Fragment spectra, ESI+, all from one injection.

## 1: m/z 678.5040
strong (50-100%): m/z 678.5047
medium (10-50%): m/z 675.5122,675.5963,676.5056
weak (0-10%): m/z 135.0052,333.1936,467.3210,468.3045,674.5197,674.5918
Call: Likely inorganic or metal-containing ion. Observed at 12.8 min.

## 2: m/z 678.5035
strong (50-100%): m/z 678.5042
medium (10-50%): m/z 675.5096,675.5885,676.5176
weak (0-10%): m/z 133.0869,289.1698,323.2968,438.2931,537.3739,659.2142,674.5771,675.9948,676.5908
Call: Likely inorganic or metal-containing ion. Observed at 12.9 min.

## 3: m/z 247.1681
strong (50-100%): m/z 124.0876 [C6H10N3+]
medium (10-50%): m/z 107.0629,148.0876 [C8H10N3+ loss of C4H9N3],165.1162
weak (0-10%): m/z 83.0620,125.0902
Call: Best ion formula, uncertain: C12H19N6+. Observed at 13.1 min.

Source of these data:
Source given for the study: food metagenome
Acquired on: maXis
Sample: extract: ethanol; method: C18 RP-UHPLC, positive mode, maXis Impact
Title: GFOP - Food - Plate8 normalLQ
MassIVE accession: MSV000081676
